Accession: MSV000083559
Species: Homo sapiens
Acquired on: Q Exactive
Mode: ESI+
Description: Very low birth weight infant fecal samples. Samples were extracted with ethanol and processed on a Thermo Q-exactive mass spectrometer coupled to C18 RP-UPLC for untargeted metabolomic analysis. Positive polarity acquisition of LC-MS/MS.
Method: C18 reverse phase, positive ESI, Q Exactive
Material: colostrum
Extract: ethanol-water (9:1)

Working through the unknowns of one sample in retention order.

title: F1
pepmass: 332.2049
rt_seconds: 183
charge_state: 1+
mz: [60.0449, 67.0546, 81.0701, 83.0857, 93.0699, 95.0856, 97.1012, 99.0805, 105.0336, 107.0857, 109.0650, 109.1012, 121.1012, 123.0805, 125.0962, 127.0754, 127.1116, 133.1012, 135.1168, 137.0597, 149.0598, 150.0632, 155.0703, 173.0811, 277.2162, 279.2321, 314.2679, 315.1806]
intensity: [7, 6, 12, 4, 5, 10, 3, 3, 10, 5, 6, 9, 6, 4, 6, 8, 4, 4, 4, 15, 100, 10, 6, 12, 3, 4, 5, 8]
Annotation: Likely formula C16H26O6 ([M+NH4]+, ion C16H30NO6+). Estimated probability 0.89.
Annotated peaks: 315.1806: C16H27O6+ (loss of NH3) | 173.0811: C8H13O4+ (loss of C8H17NO2) | 155.0703: C8H11O3+ (loss of C8H19NO3) | 149.0598: C9H9O2+ (loss of C7H21NO4) | 137.0597: C8H9O2+ (loss of C8H21NO4) | 127.0754: C7H11O2+ | 125.0962: C8H13O+ | 123.0805: C8H11O+ | 121.1012: C9H13+ | 109.1012: C8H13+ | 109.0650: C7H9O+ | 107.0857: C8H11+ | 105.0336: C7H5O+ | 95.0856: C7H11+ | 93.0699: C7H9+ | 81.0701: C6H9+ | 67.0546: C5H7+

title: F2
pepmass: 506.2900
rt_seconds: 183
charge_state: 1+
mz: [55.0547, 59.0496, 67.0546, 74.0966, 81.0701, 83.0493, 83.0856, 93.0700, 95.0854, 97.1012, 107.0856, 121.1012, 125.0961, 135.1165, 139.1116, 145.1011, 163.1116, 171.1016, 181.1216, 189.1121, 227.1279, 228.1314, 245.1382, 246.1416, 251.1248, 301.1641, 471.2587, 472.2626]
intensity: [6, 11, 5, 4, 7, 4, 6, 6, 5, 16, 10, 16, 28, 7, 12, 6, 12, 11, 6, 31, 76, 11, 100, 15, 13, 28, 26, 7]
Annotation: Small ions: 145.1011 C11H13+, 135.1165 C10H15+, 121.1012 C9H13+, 107.0856 C8H11+, 97.1012 C7H13+, 95.0854 C7H11+, 93.0700 C7H9+, 83.0856 C6H11+, 81.0701 C6H9+, 67.0546 C5H7+, 59.0496 C3H7O+, 55.0547 C4H7+. No confident formula. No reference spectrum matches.

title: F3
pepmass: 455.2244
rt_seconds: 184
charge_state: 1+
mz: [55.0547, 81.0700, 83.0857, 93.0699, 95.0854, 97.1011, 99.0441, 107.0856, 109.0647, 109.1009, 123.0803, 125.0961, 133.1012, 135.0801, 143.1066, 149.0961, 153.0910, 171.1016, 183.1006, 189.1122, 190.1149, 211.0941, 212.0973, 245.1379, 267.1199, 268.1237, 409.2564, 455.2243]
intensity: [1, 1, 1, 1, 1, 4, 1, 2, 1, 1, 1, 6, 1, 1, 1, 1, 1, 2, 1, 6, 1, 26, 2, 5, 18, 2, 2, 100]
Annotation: Ion formula probably C21H36NaO9+.
Annotated peaks: 455.2243: C21H36NaO9+ (precursor) | 267.1199: C12H20NaO5+ (loss of C9H16O4) | 245.1379: C12H21O5+ | 211.0941: C9H16NaO4+ | 189.1122: C9H17O4+ | 171.1016: C9H15O3+ | 153.0910: C9H13O2+ | 143.1066: C8H15O2+ | 135.0801: C9H11O+ | 125.0961: C8H13O+ | 107.0856: C8H11+ | 99.0441: C5H7O2+ | 97.1011: C7H13+ | 95.0854: C7H11+ | 83.0857: C6H11+

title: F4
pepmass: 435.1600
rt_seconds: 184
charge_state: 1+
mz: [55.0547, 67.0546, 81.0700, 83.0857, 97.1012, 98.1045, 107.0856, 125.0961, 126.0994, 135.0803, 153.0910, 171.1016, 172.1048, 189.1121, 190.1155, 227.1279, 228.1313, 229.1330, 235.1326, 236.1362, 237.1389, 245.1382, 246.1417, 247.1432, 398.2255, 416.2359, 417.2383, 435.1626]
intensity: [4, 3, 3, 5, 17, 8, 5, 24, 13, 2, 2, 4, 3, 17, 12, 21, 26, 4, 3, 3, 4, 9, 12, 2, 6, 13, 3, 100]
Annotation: Small ions: 107.0856 C8H11+, 97.1012 C7H13+, 83.0857 C6H11+, 81.0700 C6H9+, 67.0546 C5H7+, 55.0547 C4H7+. No confident formula. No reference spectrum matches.

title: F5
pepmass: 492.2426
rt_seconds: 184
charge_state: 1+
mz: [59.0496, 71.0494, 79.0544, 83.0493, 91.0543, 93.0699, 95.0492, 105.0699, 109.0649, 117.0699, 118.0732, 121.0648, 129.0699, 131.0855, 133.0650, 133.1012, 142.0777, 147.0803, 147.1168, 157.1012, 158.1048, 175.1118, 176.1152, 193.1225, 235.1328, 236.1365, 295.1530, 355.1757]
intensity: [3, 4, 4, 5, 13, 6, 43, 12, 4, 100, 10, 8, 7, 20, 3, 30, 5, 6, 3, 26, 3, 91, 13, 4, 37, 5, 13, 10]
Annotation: Likely formula C22H34O11 ([M+NH4]+, ion C22H38NO11+). Estimated probability 0.88.
Annotated peaks: 355.1757: C18H27O7+ (loss of C4H11NO4) | 295.1530: C16H23O5+ (loss of C6H15NO6) | 235.1328: C14H19O3+ | 175.1118: C12H15O+ | 157.1012: C12H13+ | 147.0803: C10H11O+ | 133.1012: C10H13+ | 131.0855: C10H11+ | 129.0699: C10H9+ | 121.0648: C8H9O+ | 117.0699: C9H9+ | 105.0699: C8H9+ | 95.0492: C6H7O+ | 93.0699: C7H9+ | 91.0543: C7H7+ | 83.0493: C5H7O+ | 71.0494: C4H7O+

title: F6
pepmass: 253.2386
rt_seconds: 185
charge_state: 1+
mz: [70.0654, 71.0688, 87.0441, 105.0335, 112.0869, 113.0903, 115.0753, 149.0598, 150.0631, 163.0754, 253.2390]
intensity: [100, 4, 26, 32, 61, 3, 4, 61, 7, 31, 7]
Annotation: Small ions: 112.0869 C5H10N3+, 70.0654 C4H8N+. No confident formula. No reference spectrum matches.

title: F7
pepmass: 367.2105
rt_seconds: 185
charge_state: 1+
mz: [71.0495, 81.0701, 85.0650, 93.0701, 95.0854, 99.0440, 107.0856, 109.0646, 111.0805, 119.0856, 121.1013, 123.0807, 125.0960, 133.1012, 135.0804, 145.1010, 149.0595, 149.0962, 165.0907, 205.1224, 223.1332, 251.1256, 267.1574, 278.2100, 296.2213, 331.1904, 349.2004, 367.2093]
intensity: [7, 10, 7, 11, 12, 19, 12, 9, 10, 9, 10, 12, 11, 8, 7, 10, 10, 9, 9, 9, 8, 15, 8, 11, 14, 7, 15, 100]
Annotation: Ion formula probably C20H31O6+. Estimated probability 0.82.
Annotated peaks: 367.2093: C20H31O6+ (precursor) | 349.2004: C20H29O5+ (loss of H2O) | 331.1904: C20H27O4+ (loss of 2 H2O) | 223.1332: C13H19O3+ (loss of C7H12O3) | 205.1224: C13H17O2+ (loss of C7H14O4) | 165.0907: C10H13O2+ | 149.0962: C10H13O+ | 149.0595: C9H9O2+ | 145.1010: C11H13+ | 135.0804: C9H11O+ | 133.1012: C10H13+ | 125.0960: C8H13O+ | 123.0807: C8H11O+ | 121.1013: C9H13+ | 119.0856: C9H11+ | 111.0805: C7H11O+ | 109.0646: C7H9O+ | 107.0856: C8H11+ | 99.0440: C5H7O2+ | 95.0854: C7H11+ | 93.0701: C7H9+ | 85.0650: C5H9O+ | 81.0701: C6H9+ | 71.0495: C4H7O+

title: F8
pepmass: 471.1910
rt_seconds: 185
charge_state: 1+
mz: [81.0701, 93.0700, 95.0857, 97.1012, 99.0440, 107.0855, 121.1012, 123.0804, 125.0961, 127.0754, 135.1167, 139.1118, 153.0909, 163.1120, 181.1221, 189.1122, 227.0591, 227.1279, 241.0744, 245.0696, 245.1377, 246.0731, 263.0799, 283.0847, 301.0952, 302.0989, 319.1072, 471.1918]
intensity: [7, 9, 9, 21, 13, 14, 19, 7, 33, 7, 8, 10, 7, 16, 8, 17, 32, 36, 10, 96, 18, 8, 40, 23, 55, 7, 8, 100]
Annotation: Small ions: 163.1120 C11H15O+, 135.1167 C10H15+, 121.1012 C9H13+, 107.0855 C8H11+, 97.1012 C7H13+, 95.0857 C7H11+, 93.0700 C7H9+, 81.0701 C6H9+. Candidate ion formulas, none certain: C28H27N2O5+, score 0.22; C20H31N4O7S+, score 0.09. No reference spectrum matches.

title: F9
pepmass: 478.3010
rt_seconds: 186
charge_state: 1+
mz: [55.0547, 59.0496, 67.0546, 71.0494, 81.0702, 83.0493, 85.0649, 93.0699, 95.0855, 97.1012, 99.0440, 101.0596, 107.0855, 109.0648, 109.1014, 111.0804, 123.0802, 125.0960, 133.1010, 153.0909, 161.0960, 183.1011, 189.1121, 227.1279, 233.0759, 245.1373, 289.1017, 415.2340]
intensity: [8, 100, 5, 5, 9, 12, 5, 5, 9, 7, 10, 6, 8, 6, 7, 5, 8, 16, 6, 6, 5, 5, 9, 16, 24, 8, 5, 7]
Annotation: Likely formula C23H40O9 ([M+NH4]+, ion C23H44NO9+). Estimated probability 0.86.
Annotated peaks: 415.2340: C21H35O8+ (loss of C2H9NO) | 245.1373: C12H21O5+ | 227.1279: C12H19O4+ | 189.1121: C9H17O4+ | 183.1011: C10H15O3+ | 161.0960: C11H13O+ | 153.0909: C9H13O2+ | 133.1010: C10H13+ | 125.0960: C8H13O+ | 123.0802: C8H11O+ | 111.0804: C7H11O+ | 109.1014: C8H13+ | 109.0648: C7H9O+ | 107.0855: C8H11+ | 101.0596: C5H9O2+ | 99.0440: C5H7O2+ | 97.1012: C7H13+ | 95.0855: C7H11+ | 93.0699: C7H9+ | 85.0649: C5H9O+ | 83.0493: C5H7O+ | 81.0702: C6H9+ | 71.0494: C4H7O+ | 67.0546: C5H7+ | 59.0496: C3H7O+ | 55.0547: C4H7+

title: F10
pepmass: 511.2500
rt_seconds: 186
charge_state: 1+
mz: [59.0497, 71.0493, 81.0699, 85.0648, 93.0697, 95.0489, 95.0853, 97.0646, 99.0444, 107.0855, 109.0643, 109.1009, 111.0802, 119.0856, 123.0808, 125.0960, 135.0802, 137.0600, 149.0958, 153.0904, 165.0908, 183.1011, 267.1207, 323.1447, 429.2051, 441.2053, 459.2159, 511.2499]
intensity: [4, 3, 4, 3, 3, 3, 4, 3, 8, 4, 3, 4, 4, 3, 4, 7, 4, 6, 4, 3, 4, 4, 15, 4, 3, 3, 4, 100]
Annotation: Ion formula probably C24H40NaO10+. Estimated probability 0.78.
Annotated peaks: 511.2499: C24H40NaO10+ (precursor) | 267.1207: C12H20NaO5+ | 183.1011: C10H15O3+ | 165.0908: C10H13O2+ | 153.0904: C9H13O2+ | 149.0958: C10H13O+ | 137.0600: C8H9O2+ | 135.0802: C9H11O+ | 125.0960: C8H13O+ | 123.0808: C8H11O+ | 119.0856: C9H11+ | 111.0802: C7H11O+ | 109.1009: C8H13+ | 109.0643: C7H9O+ | 107.0855: C8H11+ | 99.0444: C5H7O2+ | 97.0646: C6H9O+ | 95.0853: C7H11+ | 95.0489: C6H7O+ | 93.0697: C7H9+ | 85.0648: C5H9O+ | 81.0699: C6H9+ | 71.0493: C4H7O+ | 59.0497: C3H7O+

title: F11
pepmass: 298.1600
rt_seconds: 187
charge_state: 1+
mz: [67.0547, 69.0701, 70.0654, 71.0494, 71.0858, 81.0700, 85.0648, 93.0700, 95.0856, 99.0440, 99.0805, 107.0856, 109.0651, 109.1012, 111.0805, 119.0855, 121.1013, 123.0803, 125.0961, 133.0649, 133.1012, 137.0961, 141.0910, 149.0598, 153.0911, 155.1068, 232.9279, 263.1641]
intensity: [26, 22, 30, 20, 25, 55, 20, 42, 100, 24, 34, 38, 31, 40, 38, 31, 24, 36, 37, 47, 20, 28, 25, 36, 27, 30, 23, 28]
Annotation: Small ions: 133.1012 C10H13+, 121.1013 C9H13+, 119.0855 C9H11+, 109.1012 C8H13+, 109.0651 C7H9O+, 107.0856 C8H11+, 95.0856 C7H11+, 93.0700 C7H9+, 81.0700 C6H9+, 71.0858 C5H11+, 71.0494 C4H7O+, 70.0654 C4H8N+, 69.0701 C5H9+, 67.0547 C5H7+. No confident formula. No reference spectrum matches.

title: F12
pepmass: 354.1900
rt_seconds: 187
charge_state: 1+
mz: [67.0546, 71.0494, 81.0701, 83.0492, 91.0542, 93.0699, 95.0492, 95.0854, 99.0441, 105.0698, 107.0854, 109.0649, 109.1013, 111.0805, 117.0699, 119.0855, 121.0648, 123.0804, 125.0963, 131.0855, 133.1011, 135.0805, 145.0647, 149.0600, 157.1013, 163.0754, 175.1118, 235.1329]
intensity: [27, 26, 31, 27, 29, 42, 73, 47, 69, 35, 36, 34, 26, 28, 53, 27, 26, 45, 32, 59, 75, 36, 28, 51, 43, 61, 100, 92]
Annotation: The ion is C18H28NO6+. A better scan would help confirm this. Estimated probability 0.91.
Annotated peaks: 235.1329: C14H19O3+ (loss of C4H9NO3) | 175.1118: C12H15O+ (loss of C6H13NO5) | 163.0754: C10H11O2+ (loss of C8H17NO4) | 157.1013: C12H13+ (loss of C6H15NO6) | 149.0600: C9H9O2+ | 145.0647: C10H9O+ | 135.0805: C9H11O+ | 133.1011: C10H13+ | 131.0855: C10H11+ | 125.0963: C8H13O+ | 123.0804: C8H11O+ | 121.0648: C8H9O+ | 119.0855: C9H11+ | 117.0699: C9H9+ | 111.0805: C7H11O+ | 109.1013: C8H13+ | 109.0649: C7H9O+ | 107.0854: C8H11+ | 105.0698: C8H9+ | 99.0441: C5H7O2+ | 95.0854: C7H11+ | 95.0492: C6H7O+ | 93.0699: C7H9+ | 91.0542: C7H7+ | 83.0492: C5H7O+ | 81.0701: C6H9+ | 71.0494: C4H7O+ | 67.0546: C5H7+

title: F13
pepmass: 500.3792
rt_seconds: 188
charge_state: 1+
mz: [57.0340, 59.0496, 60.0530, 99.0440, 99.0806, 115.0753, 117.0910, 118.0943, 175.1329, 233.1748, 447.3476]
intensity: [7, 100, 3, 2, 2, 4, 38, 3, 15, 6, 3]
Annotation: Likely PPG (8), CC(O)COC(C)COC(C)COC(C)COC(C)COC(C)COC(C)COC(C)CO (C24H50O9, [M+NH4]+). Likely class: Organooxygen compounds. Estimated probability 0.72.
Ranked candidates for C24H50O9 [M+NH4]+: PPG (8), CC(O)COC(C)COC(C)COC(C)COC(C)COC(C)COC(C)COC(C)CO (0.72) | CC(O)COC(C)COC(C)COC(C)COCC(C)OCC(C)OCC(C)OCC(C)O (0.06) | other (0.22)
Annotated peaks: 233.1748: C12H25O4+ | 175.1329: C9H19O3+ | 117.0910: C6H13O2+ | 115.0753: C6H11O2+ | 59.0496: C3H7O+ | 57.0340: C3H5O+

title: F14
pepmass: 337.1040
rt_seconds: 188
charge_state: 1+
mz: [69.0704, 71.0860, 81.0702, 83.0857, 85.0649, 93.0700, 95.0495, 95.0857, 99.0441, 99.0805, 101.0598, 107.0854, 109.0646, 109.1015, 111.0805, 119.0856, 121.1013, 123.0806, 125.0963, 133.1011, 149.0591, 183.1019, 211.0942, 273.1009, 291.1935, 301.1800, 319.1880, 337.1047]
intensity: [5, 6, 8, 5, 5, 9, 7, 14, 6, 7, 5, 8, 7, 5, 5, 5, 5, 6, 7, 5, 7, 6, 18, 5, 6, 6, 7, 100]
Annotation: Ion formula probably C18H18NaO5+. Estimated probability 0.59.
Annotated peaks: 337.1047: C18H18NaO5+ (precursor) | 183.1019: C10H15O3+ (loss of C8H3NaO2) | 149.0591: C9H9O2+ (loss of C9H9NaO3) | 133.1011: C10H13+ | 125.0963: C8H13O+ | 123.0806: C8H11O+ | 121.1013: C9H13+ | 119.0856: C9H11+ | 111.0805: C7H11O+ | 109.1015: C8H13+ | 109.0646: C7H9O+ | 107.0854: C8H11+ | 101.0598: C5H9O2+ | 99.0805: C6H11O+ | 99.0441: C5H7O2+ | 95.0857: C7H11+ | 95.0495: C6H7O+ | 93.0700: C7H9+ | 85.0649: C5H9O+ | 83.0857: C6H11+ | 81.0702: C6H9+ | 71.0860: C5H11+ | 69.0704: C5H9+

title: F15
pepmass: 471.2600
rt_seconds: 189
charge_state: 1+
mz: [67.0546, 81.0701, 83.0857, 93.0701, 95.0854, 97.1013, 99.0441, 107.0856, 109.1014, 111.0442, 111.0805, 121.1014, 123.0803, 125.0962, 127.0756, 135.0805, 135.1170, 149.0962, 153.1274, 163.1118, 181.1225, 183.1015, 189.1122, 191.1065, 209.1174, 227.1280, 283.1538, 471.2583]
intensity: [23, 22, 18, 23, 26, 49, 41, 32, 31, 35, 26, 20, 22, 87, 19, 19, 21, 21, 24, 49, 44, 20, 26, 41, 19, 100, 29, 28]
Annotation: Ion formula probably C24H39O9+. Estimated probability 0.88.
Annotated peaks: 471.2583: C24H39O9+ (precursor) | 283.1538: C15H23O5+ (loss of C9H16O4) | 227.1280: C12H19O4+ | 209.1174: C12H17O3+ | 191.1065: C12H15O2+ | 189.1122: C9H17O4+ | 183.1015: C10H15O3+ | 181.1225: C11H17O2+ | 163.1118: C11H15O+ | 153.1274: C10H17O+ | 149.0962: C10H13O+ | 135.1170: C10H15+ | 135.0805: C9H11O+ | 127.0756: C7H11O2+ | 125.0962: C8H13O+ | 123.0803: C8H11O+ | 121.1014: C9H13+ | 111.0805: C7H11O+ | 111.0442: C6H7O2+ | 109.1014: C8H13+ | 107.0856: C8H11+ | 99.0441: C5H7O2+ | 97.1013: C7H13+ | 95.0854: C7H11+ | 93.0701: C7H9+ | 83.0857: C6H11+ | 81.0701: C6H9+ | 67.0546: C5H7+
